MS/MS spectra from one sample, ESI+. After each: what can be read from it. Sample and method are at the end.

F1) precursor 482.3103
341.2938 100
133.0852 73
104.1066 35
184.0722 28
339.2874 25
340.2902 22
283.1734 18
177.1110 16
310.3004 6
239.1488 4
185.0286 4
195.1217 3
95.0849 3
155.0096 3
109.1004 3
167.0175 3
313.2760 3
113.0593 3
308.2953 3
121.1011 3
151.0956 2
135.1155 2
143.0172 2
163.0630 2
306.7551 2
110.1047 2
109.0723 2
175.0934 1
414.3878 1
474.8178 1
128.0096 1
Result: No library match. Formula: undetermined. Neutral losses: C2H8NO4P to 341.2938. Fragments with one fitting formula: 133.0852 C6H13O3+, 104.1066 C5H14NO+. Possible markers: 133.0852 (polyethylene glycol unit), 104.1066 (choline). Eluted at 19.9 min.

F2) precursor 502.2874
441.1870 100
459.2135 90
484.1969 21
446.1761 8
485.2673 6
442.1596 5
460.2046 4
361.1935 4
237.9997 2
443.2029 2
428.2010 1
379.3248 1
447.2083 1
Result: Ion formula C23H46NNaO7P+; adduct and structure open. A better scan would help confirm this. Much of the strong signal is not assigned to this ion. Eluted at 20.0 min.

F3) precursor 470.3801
470.3808 100 C27H52NO5+ (precursor)
145.0486 20 C6H9O4+
144.1011 12 C7H14NO2+
103.0384 5 C4H7O3+
95.0851 5 C7H11+
97.1007 5 C7H13+
109.1005 4 C8H13+
111.1163 3 C8H15+
123.1162 3 C9H15+
273.2566 3
133.1001 2 C10H13+
204.1218 2 C9H18NO4+
147.1161 2 C11H15+
175.1471 1 C13H19+
135.1158 1 C10H15+
161.1316 1 C12H17+
367.2561 1
291.2661 1 C20H35O+
121.1002 1 C9H13+
119.0850 1 C9H11+
137.1310 1 C10H17+
426.3343 1
267.2637 1
184.0715 1
411.3078 1 C24H43O5+ loss of C3H9N
107.0847 1 C8H11+
137.0951 1 C9H13O+
249.2534 1
253.0256 1
157.0485 1
151.1110 1
369.1226 1
149.1310 1
165.1266 1
139.1105 1
111.0801 1
Result: A weak lead: CAR 20:1;O, C27H51NO5, [M+H]+. Eluted at 20.1 min.

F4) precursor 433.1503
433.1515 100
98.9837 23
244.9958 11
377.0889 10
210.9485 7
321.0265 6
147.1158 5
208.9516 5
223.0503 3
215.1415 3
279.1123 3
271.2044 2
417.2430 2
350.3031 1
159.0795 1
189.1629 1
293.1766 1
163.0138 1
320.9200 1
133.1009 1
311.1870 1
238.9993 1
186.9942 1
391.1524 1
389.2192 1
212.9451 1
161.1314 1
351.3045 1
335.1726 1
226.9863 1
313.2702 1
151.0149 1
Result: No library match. Formula: undetermined. Neutral losses: C4H8 to 377.0889. Fragments with one fitting formula: 147.1158 C11H15+. Eluted at 20.1 min.

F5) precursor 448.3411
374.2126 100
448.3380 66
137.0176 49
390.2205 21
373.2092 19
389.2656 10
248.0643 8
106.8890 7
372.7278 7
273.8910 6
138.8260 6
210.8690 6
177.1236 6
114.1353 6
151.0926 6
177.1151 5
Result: Tentative composition C27H46NO4+. A better scan would help confirm this. Much of the strong signal is not assigned to this ion. Eluted at 20.2 min.

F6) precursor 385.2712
385.2714 100 C25H37O3+ (precursor)
293.2249 26 C22H29+ loss of C3H8O3
311.2348 17 C22H31O+ loss of C3H6O2
129.0539 14 C6H9O3+
119.0850 14 C9H11+
93.0695 14 C7H9+
131.0849 14 C10H11+
91.0538 13 C7H7+
105.0694 12 C8H9+
95.0851 12 C7H11+
133.1006 11 C10H13+
145.1003 10 C11H13+
117.0693 10 C9H9+
269.2249 10 C20H29+
107.0850 9 C8H11+
121.1005 8 C9H13+
159.1159 7 C12H15+
173.1314 7 C13H17+
147.1159 6 C11H15+
171.1156 6 C13H15+
187.1469 5 C14H19+
143.0847 5 C11H11+
157.1001 5 C12H13+
213.1622 5 C16H21+
185.1314 5 C14H17+
109.1005 5 C8H13+
227.1780 5 C17H23+
267.2092 4 C20H27+
129.0692 4 C10H9+
135.1161 4 C10H15+
161.1317 4 C12H17+
199.1470 4 C15H19+
211.1463 4 C16H19+
183.1157 3 C14H15+
169.1001 3 C13H13+
223.1474 3 C17H19+
Result: A weak lead: MG 22:6, C25H38O4, [M+H-H2O]+. Eluted at 20.2 min.

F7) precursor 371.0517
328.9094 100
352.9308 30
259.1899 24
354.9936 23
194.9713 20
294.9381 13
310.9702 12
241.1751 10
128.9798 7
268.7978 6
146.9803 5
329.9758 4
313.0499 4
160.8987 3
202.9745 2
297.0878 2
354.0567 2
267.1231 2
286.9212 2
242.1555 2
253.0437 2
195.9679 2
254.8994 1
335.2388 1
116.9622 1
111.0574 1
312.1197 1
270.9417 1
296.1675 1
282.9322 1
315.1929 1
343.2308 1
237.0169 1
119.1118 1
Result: Likely metal adduct ion. A better scan would help confirm this. Eluted at 20.3 min.

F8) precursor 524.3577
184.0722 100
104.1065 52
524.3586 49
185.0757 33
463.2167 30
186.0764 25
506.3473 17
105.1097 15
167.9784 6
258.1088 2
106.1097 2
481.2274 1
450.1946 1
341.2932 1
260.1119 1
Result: Tentative composition C26H53NO7P+. Class: Glycerophospholipids. The selected precursor is its M+2 isotope peak. Eluted at 20.3 min.

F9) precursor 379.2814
287.2351 100 C20H31O+ loss of C3H8O3
379.2823 65 C23H39O4+ (precursor)
305.2457 18 C20H33O2+ loss of C3H6O2
163.1472 17 C12H19+
175.1469 15 C13H19+
149.1315 14 C11H17+
121.1006 13 C9H13+
161.1315 12 C12H17+
269.2249 12 C20H29+
135.1161 11 C10H15+
189.1624 9 C14H21+
177.1628 7 C13H21+
361.2722 7 C23H37O3+ loss of H2O
147.1159 7 C11H15+
173.1313 7 C13H17+
109.1007 6 C8H13+
133.1004 6 C10H13+
95.0851 6 C7H11+
119.0849 5 C9H11+
107.0850 5 C8H11+
187.1467 5 C14H19+
159.1157 5 C12H15+
185.1313 4 C14H17+
93.0695 4
213.1625 4
199.1465 4
171.1159 3
203.1779 3
145.1005 3
259.2400 3
105.0694 3
123.1162 3
131.0849 2
191.1424 2
177.1262 2
157.1006 2
Result: Ion C23H39O4+, likely [M+H]+ of C23H38O4; structure open. Class: Glycerolipids. Eluted at 20.3 min.

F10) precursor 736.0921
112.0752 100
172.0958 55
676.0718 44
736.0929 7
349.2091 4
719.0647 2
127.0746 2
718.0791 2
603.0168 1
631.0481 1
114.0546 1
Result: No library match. Candidate ion formulas, none certain: C23H31NO24P+, score 0.34; C22H30N3O23S+, score 0.11. Neutral losses: C2H4O2 to 676.0718. Fragments with one fitting formula: 112.0752 C6H10NO+. Eluted at 20.7 min.

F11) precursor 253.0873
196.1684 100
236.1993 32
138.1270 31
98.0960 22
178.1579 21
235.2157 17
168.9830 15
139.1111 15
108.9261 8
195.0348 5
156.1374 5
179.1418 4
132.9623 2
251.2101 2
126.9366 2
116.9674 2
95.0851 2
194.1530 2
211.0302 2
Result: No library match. Formula: undetermined. Fragments with one fitting formula: 139.1111 C9H15O+. Eluted at 20.7 min.

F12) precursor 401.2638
401.2641 100 C23H38NaO4+ (precursor)
341.2665 5 C20H37O4+ loss of C3HNa
342.2701 3
239.2364 1 C16H31O+
144.1009 1
327.2153 1
Result: A weak lead: MG 20:4, C23H38O4, [M+Na]+. Another ion of the same compound would help confirm this. Eluted at 20.8 min.

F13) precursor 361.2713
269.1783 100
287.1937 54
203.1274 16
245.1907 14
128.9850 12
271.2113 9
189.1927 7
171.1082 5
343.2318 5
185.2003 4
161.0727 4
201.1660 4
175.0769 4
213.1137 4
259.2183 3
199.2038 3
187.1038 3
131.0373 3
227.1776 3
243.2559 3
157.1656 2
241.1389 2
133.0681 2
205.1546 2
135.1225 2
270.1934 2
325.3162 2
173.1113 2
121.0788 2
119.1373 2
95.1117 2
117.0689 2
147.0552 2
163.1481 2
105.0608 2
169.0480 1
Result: Tentative composition C23H37O3+. A better scan would help confirm this. Much of the strong signal is not assigned to this ion. Eluted at 20.8 min.

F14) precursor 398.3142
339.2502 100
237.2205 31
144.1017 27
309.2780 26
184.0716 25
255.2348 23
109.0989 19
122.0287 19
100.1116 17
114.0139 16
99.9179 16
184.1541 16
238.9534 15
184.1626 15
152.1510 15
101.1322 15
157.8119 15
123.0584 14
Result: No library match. Formula: undetermined. Fragments with one fitting formula: 144.1017 C7H14NO2+, 101.1322 C7H17+, 100.1116 C6H14N+. Eluted at 20.9 min.

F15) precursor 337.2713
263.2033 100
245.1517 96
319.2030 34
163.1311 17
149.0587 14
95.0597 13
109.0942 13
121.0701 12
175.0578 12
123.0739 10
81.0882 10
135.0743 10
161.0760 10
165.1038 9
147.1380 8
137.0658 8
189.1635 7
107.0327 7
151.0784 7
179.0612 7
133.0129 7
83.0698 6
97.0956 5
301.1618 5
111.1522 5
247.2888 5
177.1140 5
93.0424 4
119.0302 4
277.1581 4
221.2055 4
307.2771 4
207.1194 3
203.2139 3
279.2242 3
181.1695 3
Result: Tentative composition C21H37O3+. Much of the strong signal is not assigned to this ion. Eluted at 21.1 min.

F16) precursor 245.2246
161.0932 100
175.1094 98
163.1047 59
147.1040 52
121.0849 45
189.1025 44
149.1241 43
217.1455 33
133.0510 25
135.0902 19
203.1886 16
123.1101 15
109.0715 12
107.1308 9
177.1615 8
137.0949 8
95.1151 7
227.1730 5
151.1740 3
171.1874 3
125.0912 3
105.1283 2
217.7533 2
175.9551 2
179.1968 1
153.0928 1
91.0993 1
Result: Ion formula C18H29+; adduct and structure open. A better scan would help confirm this. Much of the strong signal is not assigned to this ion. Eluted at 21.1 min.

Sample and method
Organism: Mus musculus
This injection: strain: C57BL/6J; method: LC-MS/MS lipidomics, HSS T3 column, Velos Orbitrap, positive mode; material: lung
Study: Lipidomics reveals dramatic lipid compositional changes in the maturing postnatal lung
